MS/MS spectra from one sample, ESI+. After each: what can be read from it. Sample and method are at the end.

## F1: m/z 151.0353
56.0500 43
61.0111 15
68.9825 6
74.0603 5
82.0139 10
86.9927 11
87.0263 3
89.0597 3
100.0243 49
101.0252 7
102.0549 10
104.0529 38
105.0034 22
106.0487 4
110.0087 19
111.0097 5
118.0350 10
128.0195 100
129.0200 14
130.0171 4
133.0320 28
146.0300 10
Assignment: Likely magnesium adduct ion: MgC5H7N2O2+. A better scan would help confirm this. Confidence 0.77. It comes off at 0.3 min.

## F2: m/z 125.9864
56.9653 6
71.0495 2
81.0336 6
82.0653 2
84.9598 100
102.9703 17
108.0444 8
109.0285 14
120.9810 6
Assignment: Likely calcium adduct ion: CaC3H4NO2+. Confidence 0.65. It comes off at 0.3 min.

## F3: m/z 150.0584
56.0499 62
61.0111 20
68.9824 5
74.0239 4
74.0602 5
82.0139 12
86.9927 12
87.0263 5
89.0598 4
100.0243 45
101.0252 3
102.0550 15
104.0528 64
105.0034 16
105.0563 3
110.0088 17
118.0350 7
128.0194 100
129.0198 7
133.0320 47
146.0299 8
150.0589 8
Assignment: C5H11NO2S, seen as [M+H]+; assigned to Methionine, CSCCC(N)C(=O)O. Class: Carboxylic acids and derivatives. Confidence 0.91. It comes off at 0.3 min.
Chance of each structure for C5H11NO2S [M+H]+: Methionine, CSCCC(N)C(=O)O, p=91%; other, p=9%
Assigned peaks: 150.0589 = C5H12NO2S+ (precursor); 133.0320 = C5H9O2S+ (loss of NH3); 104.0528 = C4H10NS+ (loss of CH2O2); 102.0550 = C4H8NO2+ (loss of CH4S); 89.0598 = C4H9O2+ (loss of CH3NS); 87.0263 = C4H7S+ (loss of CH5NO2); 74.0602 = C3H8NO+ (loss of C2H4OS); 61.0111 = C2H5S+ (loss of C3H7NO2); 56.0499 = C3H6N+ (loss of C2H6O2S)

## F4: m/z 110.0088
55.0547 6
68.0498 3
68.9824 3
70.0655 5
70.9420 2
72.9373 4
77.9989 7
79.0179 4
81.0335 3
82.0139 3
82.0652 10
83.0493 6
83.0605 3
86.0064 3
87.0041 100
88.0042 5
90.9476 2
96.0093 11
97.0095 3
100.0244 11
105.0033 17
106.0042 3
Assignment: Likely magnesium adduct ion: MgC3H4NO2+. Confidence 0.94. It comes off at 0.3 min.

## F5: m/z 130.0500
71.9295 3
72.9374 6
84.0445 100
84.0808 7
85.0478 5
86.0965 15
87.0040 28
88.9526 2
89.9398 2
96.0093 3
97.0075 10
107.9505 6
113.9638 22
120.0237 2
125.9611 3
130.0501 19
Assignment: C5H8NO3+; most likely C5H7NO3 as [M+H]+. No structure assigned. Confidence 0.79. It comes off at 0.3 min.
Chance of each structure: Pyroglutamic acid, O=C1CCC(C(=O)O)N1 as [M+H]+, p=14%; 4-hydroxy-2,3-dihydro-1H-pyrrole-2-carboxylic acid, O=C(O)C1CC(O)=CN1 as [M+H]+, p=12%; glutamic acid, NC(CCC(=O)O)C(=O)O as [M+H-H2O]+, p=9%; other, p=65%
Assigned peaks: 130.0501 = C5H8NO3+ (precursor); 84.0445 = C4H6NO+ (loss of CH2O2)

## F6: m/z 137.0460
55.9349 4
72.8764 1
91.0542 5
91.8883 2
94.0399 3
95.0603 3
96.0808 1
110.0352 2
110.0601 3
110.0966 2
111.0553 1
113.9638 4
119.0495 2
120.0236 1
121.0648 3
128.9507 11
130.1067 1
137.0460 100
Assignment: Ion formula C5H5N4O+; adduct and structure open. A better scan would help confirm this. It comes off at 0.3 min.

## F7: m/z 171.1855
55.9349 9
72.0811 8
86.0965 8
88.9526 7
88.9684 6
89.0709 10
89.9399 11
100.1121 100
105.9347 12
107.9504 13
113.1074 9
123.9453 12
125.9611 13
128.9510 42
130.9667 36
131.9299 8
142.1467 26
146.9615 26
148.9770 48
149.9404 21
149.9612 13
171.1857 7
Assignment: C10H23N2+; most likely C10H22N2 as [M+H]+. No structure assigned. Some main peaks are unassigned, so the spectrum may be mixed. It comes off at 0.3 min.

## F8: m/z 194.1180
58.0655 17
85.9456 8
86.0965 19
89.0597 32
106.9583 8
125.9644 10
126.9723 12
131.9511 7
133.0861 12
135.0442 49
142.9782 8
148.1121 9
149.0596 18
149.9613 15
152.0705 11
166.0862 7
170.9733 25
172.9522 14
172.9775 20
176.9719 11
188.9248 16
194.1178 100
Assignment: C11H16NO2+; most likely C11H15NO2 as [M+H]+. No structure assigned. It comes off at 0.3 min.

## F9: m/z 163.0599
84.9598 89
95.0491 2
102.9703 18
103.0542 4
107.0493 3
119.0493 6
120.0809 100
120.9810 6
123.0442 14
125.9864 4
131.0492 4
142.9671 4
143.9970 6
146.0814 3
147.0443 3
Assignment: No confident match or formula. It comes off at 0.3 min.

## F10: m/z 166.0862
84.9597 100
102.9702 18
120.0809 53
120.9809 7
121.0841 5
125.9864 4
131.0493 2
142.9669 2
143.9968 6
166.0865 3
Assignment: Ion formula C9H12NO2+; adduct and structure open. A better scan would help confirm this. Some main peaks are unassigned, so the spectrum may be mixed. It comes off at 0.3 min.

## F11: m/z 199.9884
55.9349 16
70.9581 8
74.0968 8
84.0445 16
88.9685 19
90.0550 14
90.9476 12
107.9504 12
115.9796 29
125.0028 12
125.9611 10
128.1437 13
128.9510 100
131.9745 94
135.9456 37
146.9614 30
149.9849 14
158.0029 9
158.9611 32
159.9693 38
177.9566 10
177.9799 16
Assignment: Reads as inorganic or metal-containing ion. Confidence 0.80. It comes off at 0.4 min.

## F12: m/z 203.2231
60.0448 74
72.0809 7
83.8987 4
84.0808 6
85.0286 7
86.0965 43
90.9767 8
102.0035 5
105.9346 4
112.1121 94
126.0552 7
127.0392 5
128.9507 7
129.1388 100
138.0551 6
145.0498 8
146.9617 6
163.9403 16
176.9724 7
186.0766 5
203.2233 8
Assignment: [M+H]+ of C10H26N4; probably Spermine, NCCCNCCCCNCCCN or a near isomer. Some main peaks are unassigned, so the spectrum may be mixed. It comes off at 0.4 min.

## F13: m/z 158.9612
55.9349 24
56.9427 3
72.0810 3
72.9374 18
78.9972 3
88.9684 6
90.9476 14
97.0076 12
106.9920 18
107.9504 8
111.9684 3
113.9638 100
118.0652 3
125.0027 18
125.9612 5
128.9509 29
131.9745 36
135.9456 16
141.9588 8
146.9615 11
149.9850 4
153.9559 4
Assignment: Reads as inorganic or metal-containing ion. Confidence 0.80. It comes off at 0.4 min.

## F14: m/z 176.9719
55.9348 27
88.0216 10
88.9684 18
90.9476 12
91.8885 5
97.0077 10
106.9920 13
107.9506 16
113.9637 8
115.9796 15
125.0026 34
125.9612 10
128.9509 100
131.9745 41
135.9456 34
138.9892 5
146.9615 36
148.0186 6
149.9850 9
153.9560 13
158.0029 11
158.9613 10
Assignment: Reads as inorganic or metal-containing ion. Confidence 0.80. It comes off at 0.5 min.

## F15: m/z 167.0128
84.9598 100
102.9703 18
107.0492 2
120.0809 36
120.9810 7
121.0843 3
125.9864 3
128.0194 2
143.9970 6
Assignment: Likely calcium adduct ion: CaC5H7N2O2+. Confidence 0.86. It comes off at 0.5 min.

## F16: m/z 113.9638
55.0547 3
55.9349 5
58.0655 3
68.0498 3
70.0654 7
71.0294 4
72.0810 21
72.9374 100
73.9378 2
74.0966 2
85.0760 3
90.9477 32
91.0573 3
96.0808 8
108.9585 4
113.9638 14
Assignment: Likely iron adduct ion: FeC2H4NO+. Confidence 0.97. It comes off at 0.5 min.

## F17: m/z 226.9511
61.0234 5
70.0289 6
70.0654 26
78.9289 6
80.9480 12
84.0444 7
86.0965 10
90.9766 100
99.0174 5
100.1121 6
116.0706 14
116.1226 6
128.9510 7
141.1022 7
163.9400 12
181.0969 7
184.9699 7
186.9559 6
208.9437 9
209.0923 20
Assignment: Likely salt cluster ion: C3HO4F3Na3+. A better scan would help confirm this. Confidence 0.95. It comes off at 0.5 min.

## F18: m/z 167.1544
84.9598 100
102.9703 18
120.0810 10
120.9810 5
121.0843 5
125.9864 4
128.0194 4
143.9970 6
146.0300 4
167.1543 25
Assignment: Tentative composition C10H19N2+. This spectrum alone may not be enough to confirm it. Some main peaks are unassigned, so the spectrum may be mixed. It comes off at 0.6 min.

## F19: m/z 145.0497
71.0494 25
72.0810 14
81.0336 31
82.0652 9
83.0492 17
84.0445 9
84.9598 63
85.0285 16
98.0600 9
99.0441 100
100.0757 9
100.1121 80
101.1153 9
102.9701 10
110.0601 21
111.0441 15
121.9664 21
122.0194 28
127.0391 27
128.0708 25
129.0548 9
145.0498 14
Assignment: Ion formula C6H9O4+; adduct and structure open. Some main peaks are unassigned, so the spectrum may be mixed. It comes off at 0.6 min.

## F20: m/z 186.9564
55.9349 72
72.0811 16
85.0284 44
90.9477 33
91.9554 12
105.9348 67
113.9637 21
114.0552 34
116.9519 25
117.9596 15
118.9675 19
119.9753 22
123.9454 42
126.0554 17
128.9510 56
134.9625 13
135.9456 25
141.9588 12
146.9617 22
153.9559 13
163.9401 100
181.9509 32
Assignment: Reads as inorganic or metal-containing ion. Confidence 0.80. It comes off at 0.7 min.

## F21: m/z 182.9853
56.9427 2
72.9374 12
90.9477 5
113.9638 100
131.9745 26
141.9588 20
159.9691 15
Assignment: Reads as inorganic or metal-containing ion. Confidence 0.80. It comes off at 0.7 min.

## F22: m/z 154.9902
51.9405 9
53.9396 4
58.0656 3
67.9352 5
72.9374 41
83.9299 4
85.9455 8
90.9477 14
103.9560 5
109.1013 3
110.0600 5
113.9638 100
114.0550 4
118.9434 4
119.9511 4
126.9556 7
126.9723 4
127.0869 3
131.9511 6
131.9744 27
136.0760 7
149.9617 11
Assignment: Reads as inorganic or metal-containing ion. Confidence 0.80. It comes off at 0.8 min.

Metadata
Instrument: Q Exactive
Study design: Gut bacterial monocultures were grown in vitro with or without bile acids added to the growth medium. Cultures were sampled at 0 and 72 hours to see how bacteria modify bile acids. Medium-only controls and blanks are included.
Run type: blank
Title: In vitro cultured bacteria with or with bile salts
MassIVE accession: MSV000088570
